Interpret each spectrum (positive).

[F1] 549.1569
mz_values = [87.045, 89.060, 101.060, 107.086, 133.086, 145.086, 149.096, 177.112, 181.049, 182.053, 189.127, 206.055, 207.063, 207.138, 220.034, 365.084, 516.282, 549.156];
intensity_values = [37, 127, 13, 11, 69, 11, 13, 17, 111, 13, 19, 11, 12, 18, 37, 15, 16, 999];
Tentatively COc1cc(C(=O)OCC2OC(Oc3cc(OC)c(OC)c(OC)c3)C(O)C(O)C2O)cc(OC)c1O or a related isomer (C24H30O13, [M+Na]+). Elutes at 2.9 min.
Peaks: 87.045 C4H7O2+ | 89.060 C4H9O2+ | 101.060 C5H9O2+ | 107.086 C8H11+ | 133.086 C6H13O3+ | 145.086 C7H13O3+ | 149.096 C10H13O+ | 177.112 C8H17O4+ | 181.049 C9H9O4+ | 189.127 C13H17O+ | 207.063 C9H12NaO4+ | 207.138 C13H19O2+ | 220.034 C9H9NaO5+• | 365.084 C15H18NaO9+ | 549.156 precursor

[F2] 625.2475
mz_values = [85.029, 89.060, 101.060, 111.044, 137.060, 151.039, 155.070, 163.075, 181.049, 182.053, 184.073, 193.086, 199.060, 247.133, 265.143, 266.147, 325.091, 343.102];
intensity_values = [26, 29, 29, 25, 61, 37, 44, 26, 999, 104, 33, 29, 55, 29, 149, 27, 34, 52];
Tentatively COc1cc(C(=O)OCC2OC(OC3CC4(C)COC(C)(C3)C4(O)C=CC(C)=CC(=O)O)C(O)C(O)C2O)cc(OC)c1O or a related isomer (C30H40O14, [M+H]+). Class: Tannins. Elutes at 3.0 min.
Candidates for C30H40O14 [M+H]+, with the chance of each: COc1cc(C(=O)OCC2OC(OC3CC4(C)COC(C)(C3)C4(O)C=CC(C)=CC(=O)O)C(O)C(O)C2O)cc(OC)c1O: 0.63 | not listed: 0.37
Peaks: 137.060 C8H9O2+ | 155.070 C8H11O3+ | 181.049 C9H9O4+ | 199.060 C9H11O5+ | 265.143 C15H21O4+ | 343.102 C15H19O9+

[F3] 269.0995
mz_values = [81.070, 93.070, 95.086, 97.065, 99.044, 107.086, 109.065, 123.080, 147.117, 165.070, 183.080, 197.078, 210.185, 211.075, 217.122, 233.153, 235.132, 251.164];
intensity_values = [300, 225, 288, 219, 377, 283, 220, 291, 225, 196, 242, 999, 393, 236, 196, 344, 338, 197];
By mass alone: 123.080 C8H11O+, 109.065 C7H9O+, 107.086 C8H11+, 99.044 C5H7O2+, 97.065 C6H9O+, 95.086 C7H11+, 93.070 C7H9+, 81.070 C6H9+. No confident formula. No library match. Elutes at 3.0 min.

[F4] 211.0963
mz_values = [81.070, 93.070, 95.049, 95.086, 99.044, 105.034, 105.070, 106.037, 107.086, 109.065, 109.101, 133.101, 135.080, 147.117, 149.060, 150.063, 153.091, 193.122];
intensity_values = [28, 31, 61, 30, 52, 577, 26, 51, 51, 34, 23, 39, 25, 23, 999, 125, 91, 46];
[M+H]+ of C11H14O4, probably 2-(2-Hydroxyethoxy)ethyl benzoate, O=C(OCCOCCO)c1ccccc1. Class: Benzene and substituted derivatives. Elutes at 3.0 min.
Candidates for C11H14O4 [M+H]+, with the chance of each: 2-(2-Hydroxyethoxy)ethyl benzoate, O=C(OCCOCCO)c1ccccc1: 0.73 | not listed: 0.27
Peaks: 95.049 C6H7O+ | 99.044 C5H7O2+ | 105.034 C7H5O+ benzoyl | 107.086 C8H11+ | 149.060 C9H9O2+ (loss of C2H6O2) | 153.091 C9H13O2+ (loss of C2H2O2)

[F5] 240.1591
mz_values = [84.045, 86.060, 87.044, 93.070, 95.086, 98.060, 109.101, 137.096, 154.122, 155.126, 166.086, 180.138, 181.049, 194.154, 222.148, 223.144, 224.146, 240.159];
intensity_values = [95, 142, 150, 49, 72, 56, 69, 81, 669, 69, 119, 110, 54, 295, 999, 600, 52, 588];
C13H22NO3+; most likely C13H21NO3 as [M+H]+. No structure assigned. Elutes at 3.2 min.
Peaks: 84.045 C4H6NO+ | 86.060 C4H8NO+ | 87.044 C4H7O2+ | 93.070 C7H9+ | 95.086 C7H11+ | 98.060 C5H8NO+ | 109.101 C8H13+ | 137.096 C9H13O+ | 154.122 C9H16NO+ (loss of C4H6O2) | 166.086 C9H12NO2+ (loss of C4H10O) | 180.138 C11H18NO+ (loss of C2H4O2) | 194.154 C12H20NO+ (loss of CH2O2) | 222.148 C13H20NO2+ (loss of H2O) | 240.159 precursor

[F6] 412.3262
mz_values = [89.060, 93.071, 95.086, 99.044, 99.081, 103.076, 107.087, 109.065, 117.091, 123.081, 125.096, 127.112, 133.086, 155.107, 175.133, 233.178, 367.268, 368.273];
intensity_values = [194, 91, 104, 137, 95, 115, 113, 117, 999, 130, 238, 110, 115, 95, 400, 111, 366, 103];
Best ion formula, uncertain: C20H46NO7+. Elutes at 3.2 min.
Candidates for C20H42O7 [M+NH4]+, with the chance of each: CCOCC(C)OCC(C)OCC(C)OCC(C)OCC(C)OCC(C)O: 0.21 | CCOC(C)COC(C)COC(C)COC(C)COC(C)COC(C)CO: 0.09 | not listed: 0.70
Peaks: 89.060 C4H9O2+ | 95.086 C7H11+ | 99.044 C5H7O2+ | 99.081 C6H11O+ | 103.076 C5H11O2+ | 109.065 C7H9O+ | 117.091 C6H13O2+ | 123.081 C8H11O+ | 125.096 C8H13O+ | 127.112 C8H15O+ | 133.086 C6H13O3+ | 155.107 C9H15O2+ | 175.133 C9H19O3+ | 367.268 C18H39O7+ (loss of C2H7N)

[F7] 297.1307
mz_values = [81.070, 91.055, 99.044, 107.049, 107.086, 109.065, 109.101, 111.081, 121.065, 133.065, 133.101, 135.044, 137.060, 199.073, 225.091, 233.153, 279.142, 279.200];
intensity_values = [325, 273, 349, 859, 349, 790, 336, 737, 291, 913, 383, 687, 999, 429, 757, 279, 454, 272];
By mass alone: 133.101 C10H13+, 121.065 C8H9O+, 111.081 C7H11O+, 109.101 C8H13+, 109.065 C7H9O+, 107.086 C8H11+, 107.049 C7H7O+, 99.044 C5H7O2+, 91.055 C7H7+, 81.070 C6H9+. Commonly read as 91.055 (benzyl or tropylium), though other structures fit. No confident formula. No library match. Elutes at 3.3 min.

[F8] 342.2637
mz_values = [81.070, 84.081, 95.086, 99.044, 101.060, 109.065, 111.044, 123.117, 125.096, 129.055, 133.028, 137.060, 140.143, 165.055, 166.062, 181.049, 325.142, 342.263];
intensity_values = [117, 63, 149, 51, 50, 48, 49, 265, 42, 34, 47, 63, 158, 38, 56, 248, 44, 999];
Best ion formula, uncertain: C19H36NO4+. Elutes at 3.3 min.
Peaks: 81.070 C6H9+ | 84.081 C5H10N+ | 95.086 C7H11+ | 99.044 C5H7O2+ | 101.060 C5H9O2+ | 109.065 C7H9O+ | 111.044 C6H7O2+ | 123.117 C9H15+ | 125.096 C8H13O+ | 129.055 C6H9O3+ | 133.028 C8H5O2+ | 137.060 C8H9O2+ | 140.143 C9H18N+ | 165.055 C9H9O3+ | 166.062 C9H10O3+• | 342.263 precursor

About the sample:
Source given for the study: environmental samples
Acquired on: Q Exactive
Study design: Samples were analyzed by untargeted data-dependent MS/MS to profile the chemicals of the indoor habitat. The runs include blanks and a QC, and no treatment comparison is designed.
Sample: material: surface swab; extract: 50% ethanol swab; setting: roommates apartment
Study: MS Human Habitat Group 4
